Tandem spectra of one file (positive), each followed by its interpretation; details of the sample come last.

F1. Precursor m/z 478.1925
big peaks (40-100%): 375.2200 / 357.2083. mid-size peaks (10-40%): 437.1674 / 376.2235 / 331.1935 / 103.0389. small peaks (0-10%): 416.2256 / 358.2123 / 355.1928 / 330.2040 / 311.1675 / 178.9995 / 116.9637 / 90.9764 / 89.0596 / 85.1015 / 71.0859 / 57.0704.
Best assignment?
Fragments with one fitting formula: 103.0389 C4H7O3+, 89.0596 C4H9O2+, 57.0704 C4H9+. Formula: undetermined. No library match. Retention 7.0 min.

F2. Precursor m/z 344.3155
big peaks (40-100%): 106.0862 [C4H12NO2+] / 88.0757 [C4H10NO+]. mid-size peaks (10-40%): 344.3157 [C20H42NO3+ (precursor)] / 283.2627 [C18H35O2+]. small peaks (0-10%): 326.3073 / 240.2327 / 107.0895 / 95.0856 / 70.0654 [C4H8N+] / 57.0704.
Best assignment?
[M+H]+ of C20H41NO3; probably N,N-bis(2-hydroxyethyl)hexadecanamide, CCCCCCCCCCCCCCCC(=O)N(CCO)CCO or a near isomer. Likely class: Fatty Acyls. Confidence 0.78. Retention 7.1 min.
Candidates for C20H41NO3 [M+H]+, with the chance of each: N,N-bis(2-hydroxyethyl)hexadecanamide, CCCCCCCCCCCCCCCC(=O)N(CCO)CCO, p=0.78; not listed, p=0.22

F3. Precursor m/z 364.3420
big peaks (40-100%): 151.0965 [C6H15O4+] / 89.0597. mid-size peaks (10-40%): 347.3156 [C20H43O4+] / 133.0858 / 85.1012 [C6H13+] / 71.0858 [C5H11+] / 57.0703 [C4H9+]. small peaks (0-10%): 172.1156 / 149.0235 / 116.0528 / 111.1176 / 107.0702 [C4H11O3+] / 99.1167 / 97.1013 / 90.9767 / 90.0630 / 80.9480 / 69.0701.
Best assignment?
[M+NH4]+ of C20H42O4; a weak lead is 2-[2-(2-tetradecoxyethoxy)ethoxy]ethanol, CCCCCCCCCCCCCCOCCOCCOCCO or something close to it. Likely class: Organooxygen compounds. Confidence 0.59. Retention 7.1 min.
Candidates for C20H42O4 [M+NH4]+, with the chance of each: 2-[2-(2-tetradecoxyethoxy)ethoxy]ethanol, CCCCCCCCCCCCCCOCCOCCOCCO, p=0.59; not listed, p=0.41

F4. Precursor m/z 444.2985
big peaks (40-100%): 347.3158 [C20H43O4+] / 151.0965 [C6H15O4+] / 89.0597 [C4H9O2+]. mid-size peaks (10-40%): 133.0859 [C6H13O3+] / 85.1013 [C6H13+] / 71.0858 [C5H11+] / 57.0703 [C4H9+]. small peaks (0-10%): 348.3192 / 285.2786 / 152.0999 / 111.1168 / 109.1011 / 107.0853 / 107.0702 [C4H11O3+] / 99.1168 / 97.1012 / 95.0854 / 83.0856.
Which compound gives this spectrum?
[M+NH4]+ of C20H42O7S; probably 2-[2-(2-tetradecoxyethoxy)ethoxy]ethyl hydrogen sulfate, CCCCCCCCCCCCCCOCCOCCOCCOS(=O)(=O)O or a near isomer. Likely class: Organic sulfuric acids and derivatives. Confidence 0.71. Retention 7.1 min.
Candidates for C20H42O7S [M+NH4]+, with the chance of each: 2-[2-(2-tetradecoxyethoxy)ethoxy]ethyl hydrogen sulfate, CCCCCCCCCCCCCCOCCOCCOCCOS(=O)(=O)O, p=0.71; not listed, p=0.29

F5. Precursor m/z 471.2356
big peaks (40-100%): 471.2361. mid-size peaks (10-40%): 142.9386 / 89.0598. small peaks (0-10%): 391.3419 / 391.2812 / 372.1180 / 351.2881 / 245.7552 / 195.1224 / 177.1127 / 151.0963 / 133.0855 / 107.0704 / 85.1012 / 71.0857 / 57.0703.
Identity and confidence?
Fragments with one fitting formula: 89.0598 C4H9O2+, 85.1012 C6H13+, 71.0857 C5H11+, 57.0703 C4H9+. Formula: undetermined. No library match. Retention 7.1 min.

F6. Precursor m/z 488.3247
big peaks (40-100%): 391.3419 [C22H47O5+] / 89.0597 [C4H9O2+]. mid-size peaks (10-40%): 195.1226 [C8H19O5+] / 133.0859 [C6H13O3+] / 85.1012 [C6H13+] / 71.0858 [C5H11+] / 57.0703 [C4H9+]. small peaks (0-10%): 447.3460 / 392.3453 / 285.2787 / 177.1121 [C8H17O4+] / 151.0964 [C6H15O4+] / 107.0701 [C4H11O3+] / 99.1167 / 97.1013 / 83.0856 / 73.0650 / 69.0702.
Annotation?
[M+NH4]+ of C22H46O8S; probably CCCCCCCCCCCCCCOCCOCCOCCOCCOS(=O)(=O)O or a near isomer. Likely class: Organic sulfuric acids and derivatives. Confidence 0.73. Retention 7.1 min.
Candidates for C22H46O8S [M+NH4]+, with the chance of each: CCCCCCCCCCCCCCOCCOCCOCCOCCOS(=O)(=O)O, p=0.73; not listed, p=0.27

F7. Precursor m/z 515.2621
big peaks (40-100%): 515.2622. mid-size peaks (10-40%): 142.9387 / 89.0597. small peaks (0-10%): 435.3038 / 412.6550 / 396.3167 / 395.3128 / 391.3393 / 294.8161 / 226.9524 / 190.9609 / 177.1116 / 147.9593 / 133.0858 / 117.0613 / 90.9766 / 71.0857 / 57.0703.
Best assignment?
Fragments with one fitting formula: 89.0597 C4H9O2+, 71.0857 C5H11+, 57.0703 C4H9+. Formula: undetermined. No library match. Retention 7.2 min.

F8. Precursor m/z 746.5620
big peaks (40-100%): 133.0859 [C6H13O3+] / 89.0598 [C4H9O2+]. mid-size peaks (10-40%): 177.1122 [C8H17O4+] / 87.0441 [C4H7O2+] / 71.0858 [C5H11+]. small peaks (0-10%): 547.3365 / 505.9397 / 447.3473 / 351.2222 / 223.1538 / 221.1382 / 134.0895 / 131.0699 / 117.0910 / 107.0697 / 85.1014 [C6H13+] / 73.0648 [C4H9O+] / 57.0703 [C4H9+].
What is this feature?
Best ion formula, uncertain: C37H80NO13+. Likely class: Organooxygen compounds. Confidence 0.66. Retention 7.2 min.
Candidates for C37H76O13 [M+NH4]+, with the chance of each: CCCCCCCCCCCCCOCCOCCOCCOCCOCCOCCOCCOCCOCCOCCOCCOCCO, p=0.16; CCCCCCCCCCCC(C)OCCOCCOCCOCCOCCOCCOCCOCCOCCOCCOCCOCCO (in silico), p=0.06; not listed, p=0.78

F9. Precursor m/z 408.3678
big peaks (40-100%): 89.0597. mid-size peaks (10-40%): 391.3420 [C22H47O5+] / 195.1227 [C8H19O5+] / 133.0859 / 85.1013 [C6H13+] / 71.0858 [C5H11+] / 57.0704 [C4H9+]. small peaks (0-10%): 392.3470 / 220.9338 / 177.1125 / 163.0972 / 151.0966 [C6H15O4+] / 107.0702 [C4H11O3+] / 97.1013 [C7H13+] / 90.9768 / 83.0857 / 73.0651 / 69.0703.
Identity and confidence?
[M+NH4]+ of C22H46O5; a weak lead is 2-[2-[2-(2-tetradecoxyethoxy)ethoxy]ethoxy]ethanol, CCCCCCCCCCCCCCOCCOCCOCCOCCO or something close to it. Confidence 0.69. Retention 7.2 min.
Candidates for C22H46O5 [M+NH4]+, with the chance of each: 2-[2-[2-(2-tetradecoxyethoxy)ethoxy]ethoxy]ethanol, CCCCCCCCCCCCCCOCCOCCOCCOCCO, p=0.69; not listed, p=0.31

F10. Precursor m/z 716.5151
big peaks (40-100%): 133.0859 [C6H13O3+] / 103.0390 [C4H7O3+] / 89.0597 [C4H9O2+]. mid-size peaks (10-40%): 177.1117 [C8H17O4+] / 147.0652 [C6H11O4+] / 87.0441 [C4H7O2+]. small peaks (0-10%): 517.2846 / 447.3463 / 235.1180 [C10H19O6+] / 207.1232 / 191.0912 / 175.0964 [C8H15O4+] / 134.0893 / 131.0702 [C6H11O3+] / 107.0704 / 103.0754 / 71.0860 / 59.0497.
What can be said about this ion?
[M+NH4]+ of C35H70O13; a weak lead is CCCCCCCCCCCCCOCCOCCOCCOCCOCCOCCOCCOCCOCCOCCOCC(=O)O or something close to it. Confidence 0.56. Retention 7.2 min.
Candidates for C35H70O13 [M+NH4]+, with the chance of each: CCCCCCCCCCCCCOCCOCCOCCOCCOCCOCCOCCOCCOCCOCCOCC(=O)O, p=0.56; not listed, p=0.44

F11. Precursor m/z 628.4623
big peaks (40-100%): 133.0860 [C6H13O3+] / 103.0389 [C4H7O3+] / 89.0597 [C4H9O2+]. mid-size peaks (10-40%): 177.1119 [C8H17O4+] / 147.0650 [C6H11O4+] / 87.0441 [C4H7O2+]. small peaks (0-10%): 447.3458 / 429.2327 [C18H37O11+] / 235.1176 [C10H19O6+] / 207.1228 [C9H19O5+] / 191.0917 [C8H15O5+] / 175.0961 [C8H15O4+] / 163.0966 [C7H15O4+] / 131.0700 [C6H11O3+] / 121.0858 / 107.0701 / 103.0752 / 59.0496 [C3H7O+].
Best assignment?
[M+NH4]+ of C31H62O11; a weak lead is CCCCCCCCCCCCCOCCOCCOCCOCCOCCOCCOCCOCCOCC(=O)O or something close to it. Likely class: Carboxylic acids and derivatives. Confidence 0.55. Retention 7.2 min.
Candidates for C31H62O11 [M+NH4]+, with the chance of each: CCCCCCCCCCCCCOCCOCCOCCOCCOCCOCCOCCOCCOCC(=O)O, p=0.55; not listed, p=0.45

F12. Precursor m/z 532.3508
big peaks (40-100%): 435.3681 [C24H51O6+] / 133.0859 [C6H13O3+] / 89.0597 [C4H9O2+]. mid-size peaks (10-40%): 239.1489 [C10H23O6+] / 177.1122 [C8H17O4+] / 85.1012 [C6H13+] / 71.0858 [C5H11+] / 57.0704 [C4H9+]. small peaks (0-10%): 447.3441 / 436.3724 / 285.2787 / 195.1229 / 151.0967 / 107.0704 / 99.1167 / 97.1013 [C7H13+] / 83.0856 / 73.0650 [C4H9O+].
Identity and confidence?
[M+NH4]+ of C24H50O9S; a weak lead is CCCCCCCCCCCCCCOCCOCCOCCOCCOCCOS(=O)(=O)O or something close to it. Likely class: Organic sulfuric acids and derivatives. Confidence 0.69. Retention 7.2 min.
Candidates for C24H50O9S [M+NH4]+, with the chance of each: CCCCCCCCCCCCCCOCCOCCOCCOCCOCCOS(=O)(=O)O, p=0.69; not listed, p=0.31

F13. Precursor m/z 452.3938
big peaks (40-100%): 133.0859 / 89.0597. mid-size peaks (10-40%): 435.3682 [C24H51O6+] / 239.1482 [C10H23O6+] / 177.1119 / 85.1012 [C6H13+] / 71.0858 [C5H11+] / 57.0704 [C4H9+]. small peaks (0-10%): 447.3473 / 436.3709 / 367.1896 / 285.2778 / 151.0966 / 103.0389 / 97.1010 / 90.9764 / 83.0855 / 73.0648.
Annotation?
[M+NH4]+ of C24H50O6; a weak lead is CCCCCCCCCCCCCCOCCOCCOCCOCCOCCO or something close to it. Likely class: Organooxygen compounds. Confidence 0.55. Retention 7.2 min.
Candidates for C24H50O6 [M+NH4]+, with the chance of each: CCCCCCCCCCCCCCOCCOCCOCCOCCOCCO, p=0.55; not listed, p=0.45

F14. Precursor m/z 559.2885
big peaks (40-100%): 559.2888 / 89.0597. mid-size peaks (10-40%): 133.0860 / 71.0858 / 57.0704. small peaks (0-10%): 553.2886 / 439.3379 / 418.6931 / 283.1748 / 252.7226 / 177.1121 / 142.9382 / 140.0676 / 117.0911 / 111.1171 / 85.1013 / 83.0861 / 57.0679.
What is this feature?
Tentative formulas, best first: C31H43O9+ (72% of fragment height). Under C31H43O9+: main product ions: 283.1748 C12H27O7+, 117.0911 C6H13O2+, 85.1013 C6H13+, 83.0861 C6H11+, 71.0858 C5H11+, 57.0704 C4H9+. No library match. Retention 7.2 min.

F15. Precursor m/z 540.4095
big peaks (40-100%): 133.0860 [C6H13O3+] / 103.0390 [C4H7O3+] / 89.0597 [C4H9O2+]. mid-size peaks (10-40%): 341.1804 [C14H29O9+] / 177.1121 [C8H17O4+] / 131.0701 [C6H11O3+] / 87.0441 [C4H7O2+] / 85.1013 [C6H13+] / 71.0858 [C5H11+] / 57.0703 [C4H9+]. small peaks (0-10%): 235.1175 [C10H19O6+] / 207.1225 [C9H19O5+] / 191.0914 [C8H15O5+] / 175.0962 [C8H15O4+] / 147.0651 [C6H11O4+] / 107.0700 [C4H11O3+] / 103.0752 [C5H11O2+] / 59.0496 [C3H7O+].
What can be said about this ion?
[M+NH4]+ of C27H54O9; a weak lead is CCCCCCCCCCCCCOCCOCCOCCOCCOCCOCCOCC(=O)O or something close to it. Likely class: Carboxylic acids and derivatives. Confidence 0.67. Retention 7.2 min.
Candidates for C27H54O9 [M+NH4]+, with the chance of each: CCCCCCCCCCCCCOCCOCCOCCOCCOCCOCCOCC(=O)O, p=0.67; not listed, p=0.33

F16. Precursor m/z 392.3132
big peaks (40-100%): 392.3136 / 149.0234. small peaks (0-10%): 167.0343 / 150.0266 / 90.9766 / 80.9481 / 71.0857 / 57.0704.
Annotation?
Ion formula C22H43NNaO3+; adduct and structure open. This ion alone may not settle the call. Retention 7.2 min.

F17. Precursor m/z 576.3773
big peaks (40-100%): 133.0859 [C6H13O3+] / 89.0597 [C4H9O2+]. mid-size peaks (10-40%): 479.3940 [C26H55O7+] / 283.1745 [C12H27O7+] / 177.1124 [C8H17O4+] / 85.1013 [C6H13+] / 71.0858 [C5H11+] / 57.0704 [C4H9+]. small peaks (0-10%): 496.4214 / 480.3958 / 447.3475 / 329.3033 / 285.2784 [C18H37O2+] / 117.0907 / 111.1171 / 97.1013 [C7H13+] / 83.0857 [C6H11+] / 73.0651 [C4H9O+].
What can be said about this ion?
[M+NH4]+ of C26H54O10S; a weak lead is CCCCCCCCCCCCCCOCCOCCOCCOCCOCCOCCOS(=O)(=O)O or something close to it. Likely class: Organic sulfuric acids and derivatives. Confidence 0.58. Retention 7.3 min.
Candidates for C26H54O10S [M+NH4]+, with the chance of each: CCCCCCCCCCCCCCOCCOCCOCCOCCOCCOCCOS(=O)(=O)O, p=0.58; not listed, p=0.42

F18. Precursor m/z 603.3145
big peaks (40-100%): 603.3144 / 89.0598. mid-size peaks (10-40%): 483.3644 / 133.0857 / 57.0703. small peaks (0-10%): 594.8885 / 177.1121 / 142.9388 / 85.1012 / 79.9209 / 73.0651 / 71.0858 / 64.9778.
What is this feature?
Fragments with one fitting formula: 89.0598 C4H9O2+, 85.1012 C6H13+, 71.0858 C5H11+, 57.0703 C4H9+. Formula: undetermined. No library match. Retention 7.3 min.

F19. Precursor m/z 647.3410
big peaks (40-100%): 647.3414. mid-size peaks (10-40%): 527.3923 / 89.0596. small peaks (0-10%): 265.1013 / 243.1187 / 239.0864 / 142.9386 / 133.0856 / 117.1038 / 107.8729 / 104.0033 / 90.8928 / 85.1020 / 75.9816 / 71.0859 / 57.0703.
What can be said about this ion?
Fragments with one fitting formula: 89.0596 C4H9O2+, 71.0859 C5H11+, 57.0703 C4H9+. Formula: undetermined. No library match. Retention 7.3 min.

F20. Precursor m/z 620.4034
big peaks (40-100%): 133.0859 [C6H13O3+] / 89.0597 [C4H9O2+]. mid-size peaks (10-40%): 523.4212 [C28H59O8+] / 177.1123 [C8H17O4+] / 85.1013 [C6H13+] / 71.0858 [C5H11+] / 57.0703 [C4H9+]. small peaks (0-10%): 540.4498 / 524.4257 / 329.3054 [C20H41O3+] / 327.2014 [C14H31O8+] / 285.2793 [C18H37O2+] / 221.1386 / 117.0910 [C6H13O2+] / 97.1013 [C7H13+] / 87.0442 / 83.0858 / 73.0650 [C4H9O+].
Annotation?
[M+NH4]+ of C28H58O11S; probably CCCCCCCCCCCCCCOCCOCCOCCOCCOCCOCCOCCOS(=O)(=O)O or a near isomer. Likely class: Organic sulfuric acids and derivatives. Confidence 0.71. Retention 7.3 min.
Candidates for C28H58O11S [M+NH4]+, with the chance of each: CCCCCCCCCCCCCCOCCOCCOCCOCCOCCOCCOCCOS(=O)(=O)O, p=0.71; not listed, p=0.29

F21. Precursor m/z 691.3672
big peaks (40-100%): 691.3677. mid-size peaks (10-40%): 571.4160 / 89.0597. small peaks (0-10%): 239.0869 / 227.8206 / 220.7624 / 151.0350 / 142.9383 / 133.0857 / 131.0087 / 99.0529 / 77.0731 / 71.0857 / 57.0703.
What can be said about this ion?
Fragments with one fitting formula: 89.0597 C4H9O2+, 71.0857 C5H11+, 57.0703 C4H9+. Formula: undetermined. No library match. Retention 7.3 min.

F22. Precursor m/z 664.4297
big peaks (40-100%): 133.0859 [C6H13O3+] / 89.0597 [C4H9O2+]. mid-size peaks (10-40%): 567.4478 [C30H63O9+] / 177.1119 [C8H17O4+] / 85.1013 [C6H13+] / 71.0858 [C5H11+] / 57.0703 [C4H9+]. small peaks (0-10%): 584.4755 / 371.2271 [C16H35O9+] / 329.3049 [C20H41O3+] / 285.2781 [C18H37O2+] / 117.0909 [C6H13O2+] / 111.1171 / 97.1014 [C7H13+] / 87.0441 / 83.0857 / 73.0651 [C4H9O+] / 69.0700 [C5H9+].
Annotation?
Best ion formula, uncertain: C30H66NO12S+. Confidence 0.50. Retention 7.3 min.
Candidates for C30H62O12S [M+NH4]+, with the chance of each: CCCCCCCCCCCCCCOCCOCCOCCOCCOCCOCCOCCOCCOS(=O)(=O)O, p=0.45; not listed, p=0.55

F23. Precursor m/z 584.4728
big peaks (40-100%): 133.0859 [C6H13O3+] / 89.0597 [C4H9O2+]. mid-size peaks (10-40%): 177.1118 [C8H17O4+] / 85.1012 [C6H13+] / 71.0858 [C5H11+] / 57.0703 [C4H9+]. small peaks (0-10%): 543.1436 / 447.3459 / 285.2772 / 140.0689 / 117.0911 / 111.1170 / 107.0703 / 97.1010 / 90.9766 / 87.0441 [C4H7O2+] / 73.0650 / 69.0702.
Best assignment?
[M+NH4]+ of C30H62O9; a weak lead is CCCCCCCCCCCCCCOCCOCCOCCOCCOCCOCCOCCOCCO or something close to it. Likely class: Organooxygen compounds. Confidence 0.60. Retention 7.3 min.
Candidates for C30H62O9 [M+NH4]+, with the chance of each: CCCCCCCCCCCCCCOCCOCCOCCOCCOCCOCCOCCOCCO, p=0.60; not listed, p=0.40

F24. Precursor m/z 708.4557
big peaks (40-100%): 133.0859 [C6H13O3+] / 89.0597 [C4H9O2+]. mid-size peaks (10-40%): 611.4732 [C32H67O10+] / 177.1121 [C8H17O4+] / 85.1012 [C6H13+] / 71.0858 [C5H11+] / 57.0703 [C4H9+]. small peaks (0-10%): 628.5013 / 447.3460 / 329.3055 [C20H41O3+] / 285.2792 [C18H37O2+] / 221.1390 / 117.0909 [C6H13O2+] / 97.1013 [C7H13+] / 87.0441 [C4H7O2+] / 83.0854 / 73.0651 [C4H9O+] / 69.0702.
Which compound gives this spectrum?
[M+NH4]+ of C32H66O13S; a weak lead is CCCCCCCCCCCCCCOCCOCCOCCOCCOCCOCCOCCOCCOCCOS(=O)(=O)O or something close to it. Confidence 0.53. Retention 7.3 min.
Candidates for C32H66O13S [M+NH4]+, with the chance of each: CCCCCCCCCCCCCCOCCOCCOCCOCCOCCOCCOCCOCCOCCOS(=O)(=O)O, p=0.53; not listed, p=0.47

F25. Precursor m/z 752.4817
big peaks (40-100%): 133.0859 [C6H13O3+] / 89.0597 [C4H9O2+]. mid-size peaks (10-40%): 177.1124 [C8H17O4+] / 87.0440 [C4H7O2+] / 85.1013 [C6H13+] / 71.0858 [C5H11+] / 57.0703 [C4H9+]. small peaks (0-10%): 672.5287 / 655.4988 / 447.3473 / 329.3058 / 285.2789 [C18H37O2+] / 221.1395 / 117.0910 [C6H13O2+] / 111.1170 / 97.1012 [C7H13+] / 83.0859 / 73.0651 [C4H9O+].
Identity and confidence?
[M+NH4]+ of C34H70O14S; a weak lead is CCCCCCCCCCCCCCOCCOCCOCCOCCOCCOCCOCCOCCOCCOCCOS(=O)(=O)O or something close to it. Likely class: Organic sulfuric acids and derivatives. Confidence 0.64. Retention 7.3 min.
Candidates for C34H70O14S [M+NH4]+, with the chance of each: CCCCCCCCCCCCCCOCCOCCOCCOCCOCCOCCOCCOCCOCCOCCOS(=O)(=O)O, p=0.64; not listed, p=0.36

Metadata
Organism: Mus musculus
Instrument: Q Exactive
Preparation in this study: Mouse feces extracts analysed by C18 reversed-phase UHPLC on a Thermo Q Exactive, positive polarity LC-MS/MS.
Sample metadata: material: feces; genotype: ob/ob leptin-deficient; medium: normal chow diet
Title: SEED - Fpr1
